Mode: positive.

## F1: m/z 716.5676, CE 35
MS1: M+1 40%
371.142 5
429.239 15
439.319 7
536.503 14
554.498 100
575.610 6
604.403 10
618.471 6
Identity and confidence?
Ion formula probably C40H78NO9+. It comes off at 2739 s.
Peaks: 536.503 C34H66NO3+ | 554.498 C37H64NO2+ | 618.471 C37H64NO6+ (C3H14O3 lost)

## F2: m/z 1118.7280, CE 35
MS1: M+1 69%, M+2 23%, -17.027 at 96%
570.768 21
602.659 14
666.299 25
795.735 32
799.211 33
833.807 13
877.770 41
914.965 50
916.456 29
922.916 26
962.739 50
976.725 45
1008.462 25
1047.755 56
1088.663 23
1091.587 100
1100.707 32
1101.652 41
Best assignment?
Ion formula probably C60H96N9O11+. This ion alone may not settle the call. Some main peaks are unassigned, so the spectrum may be mixed. It comes off at 2740 s.

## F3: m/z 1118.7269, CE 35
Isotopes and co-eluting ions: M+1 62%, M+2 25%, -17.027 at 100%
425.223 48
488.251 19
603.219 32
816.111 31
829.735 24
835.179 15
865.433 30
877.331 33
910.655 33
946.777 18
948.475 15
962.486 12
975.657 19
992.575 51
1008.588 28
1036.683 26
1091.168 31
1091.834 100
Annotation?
Ion formula probably C60H96N9O11+. This ion alone may not settle the call. Some main peaks are unassigned, so the spectrum may be mixed. It comes off at 2741 s.

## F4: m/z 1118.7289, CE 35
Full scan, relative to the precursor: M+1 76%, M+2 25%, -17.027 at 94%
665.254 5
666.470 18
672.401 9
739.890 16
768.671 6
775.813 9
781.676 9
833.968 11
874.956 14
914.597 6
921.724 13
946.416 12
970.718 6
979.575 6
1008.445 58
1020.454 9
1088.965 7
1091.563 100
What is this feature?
Ion formula probably C60H96N9O11+. This ion alone may not settle the call. Some main peaks are unassigned, so the spectrum may be mixed. It comes off at 2743 s.

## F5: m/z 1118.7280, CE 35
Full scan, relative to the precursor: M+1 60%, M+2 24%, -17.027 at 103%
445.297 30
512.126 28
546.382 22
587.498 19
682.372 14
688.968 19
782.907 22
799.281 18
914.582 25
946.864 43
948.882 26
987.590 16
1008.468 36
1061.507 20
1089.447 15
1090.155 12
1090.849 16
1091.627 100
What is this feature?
Ion formula probably C60H96N9O11+. This ion alone may not settle the call. Some main peaks are unassigned, so the spectrum may be mixed. It comes off at 2745 s.

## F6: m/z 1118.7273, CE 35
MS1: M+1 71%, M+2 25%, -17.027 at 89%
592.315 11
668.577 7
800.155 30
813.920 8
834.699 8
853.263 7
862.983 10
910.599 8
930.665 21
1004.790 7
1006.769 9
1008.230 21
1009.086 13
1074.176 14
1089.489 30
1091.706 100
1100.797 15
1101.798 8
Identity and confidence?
Ion formula probably C60H96N9O11+. This ion alone may not settle the call. Some main peaks are unassigned, so the spectrum may be mixed. It comes off at 2747 s.

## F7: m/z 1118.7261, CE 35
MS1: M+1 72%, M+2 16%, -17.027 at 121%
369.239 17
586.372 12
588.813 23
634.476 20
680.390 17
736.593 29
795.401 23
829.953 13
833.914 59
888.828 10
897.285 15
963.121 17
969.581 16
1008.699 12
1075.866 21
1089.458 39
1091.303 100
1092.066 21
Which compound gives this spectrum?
Ion formula probably C60H96N9O11+. This ion alone may not settle the call. Some main peaks are unassigned, so the spectrum may be mixed. It comes off at 2749 s.

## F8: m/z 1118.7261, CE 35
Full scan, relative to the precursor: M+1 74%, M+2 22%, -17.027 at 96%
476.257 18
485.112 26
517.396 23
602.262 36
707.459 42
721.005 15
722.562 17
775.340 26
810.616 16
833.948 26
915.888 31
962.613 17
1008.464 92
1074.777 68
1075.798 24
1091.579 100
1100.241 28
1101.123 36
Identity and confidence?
Ion formula probably C60H96N9O11+. This ion alone may not settle the call. Some main peaks are unassigned, so the spectrum may be mixed. It comes off at 2751 s.

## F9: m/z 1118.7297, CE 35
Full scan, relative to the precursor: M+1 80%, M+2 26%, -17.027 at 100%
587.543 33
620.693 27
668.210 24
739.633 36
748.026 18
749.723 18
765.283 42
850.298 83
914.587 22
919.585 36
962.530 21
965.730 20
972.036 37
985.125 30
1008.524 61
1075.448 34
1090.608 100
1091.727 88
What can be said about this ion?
Ion formula probably C60H96N9O11+. This ion alone may not settle the call. Some main peaks are unassigned, so the spectrum may be mixed. It comes off at 2753 s.

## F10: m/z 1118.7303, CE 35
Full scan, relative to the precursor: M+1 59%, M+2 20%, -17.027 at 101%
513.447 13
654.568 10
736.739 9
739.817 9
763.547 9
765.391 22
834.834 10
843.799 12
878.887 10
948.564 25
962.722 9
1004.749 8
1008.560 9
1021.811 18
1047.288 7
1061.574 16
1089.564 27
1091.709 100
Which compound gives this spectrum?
[M+NH4]+ of C60H92N8O11; a weak lead is Aureobasidin A, CCC(C)C1NC(=O)C2CCCN2C(=O)C(Cc2ccccc2)N(C)C(=O)C(Cc2ccccc2)NC(=O)C(C(C)C)N(C)C(=O)C(C(C)CC)OC(=O)C(C(C)(C)O)N(C)C(=O)C(CC(C)C)NC(=O)C(C(C)C)N(C)C1=O or something close to it. This ion alone may not settle the call. It comes off at 2755 s.
Peaks: 1091.709 C59H95N8O11+ (HCN lost)

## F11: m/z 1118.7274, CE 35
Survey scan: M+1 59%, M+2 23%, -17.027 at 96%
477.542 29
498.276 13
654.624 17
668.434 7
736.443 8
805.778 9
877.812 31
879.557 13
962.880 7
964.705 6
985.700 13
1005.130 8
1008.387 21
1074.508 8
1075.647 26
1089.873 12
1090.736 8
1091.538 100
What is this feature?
Ion formula probably C60H96N9O11+. This ion alone may not settle the call. Some main peaks are unassigned, so the spectrum may be mixed. It comes off at 2757 s.

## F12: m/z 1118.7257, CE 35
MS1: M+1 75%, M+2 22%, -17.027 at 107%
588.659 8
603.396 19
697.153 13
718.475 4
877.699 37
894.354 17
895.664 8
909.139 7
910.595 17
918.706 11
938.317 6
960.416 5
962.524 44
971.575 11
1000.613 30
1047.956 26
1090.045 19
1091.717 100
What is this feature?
Ion formula probably C60H96N9O11+. This ion alone may not settle the call. It comes off at 2759 s.

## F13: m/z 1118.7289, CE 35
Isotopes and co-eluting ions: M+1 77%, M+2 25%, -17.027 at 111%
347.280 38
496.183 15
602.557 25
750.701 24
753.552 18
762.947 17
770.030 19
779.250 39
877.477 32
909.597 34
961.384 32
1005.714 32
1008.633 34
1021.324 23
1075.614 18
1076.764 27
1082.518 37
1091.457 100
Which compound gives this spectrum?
Ion formula probably C60H96N9O11+. This ion alone may not settle the call. Some main peaks are unassigned, so the spectrum may be mixed. It comes off at 2761 s.

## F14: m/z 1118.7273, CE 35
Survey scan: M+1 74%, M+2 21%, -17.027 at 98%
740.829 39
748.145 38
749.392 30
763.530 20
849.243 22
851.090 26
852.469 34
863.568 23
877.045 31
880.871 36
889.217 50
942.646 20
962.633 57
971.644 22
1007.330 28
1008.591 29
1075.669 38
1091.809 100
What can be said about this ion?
Ion formula probably C60H96N9O11+. This ion alone may not settle the call. Some main peaks are unassigned, so the spectrum may be mixed. It comes off at 2762 s.

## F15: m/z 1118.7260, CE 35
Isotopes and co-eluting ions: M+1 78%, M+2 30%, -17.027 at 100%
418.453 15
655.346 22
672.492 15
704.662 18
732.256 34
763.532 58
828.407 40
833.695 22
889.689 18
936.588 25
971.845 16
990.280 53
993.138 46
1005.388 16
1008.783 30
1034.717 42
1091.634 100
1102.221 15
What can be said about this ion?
Ion formula probably C60H96N9O11+. This ion alone may not settle the call. Some main peaks are unassigned, so the spectrum may be mixed. It comes off at 2764 s.

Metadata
Species named by the depositors: Brassica oleracea var. capitata
Instrument: LTQ-FT (Thermo Fisher Scientific)
Sample metadata: cultivar: YR Tenkuu; organism: Brassica oleracea var. capitata; tissue: leaf
Project: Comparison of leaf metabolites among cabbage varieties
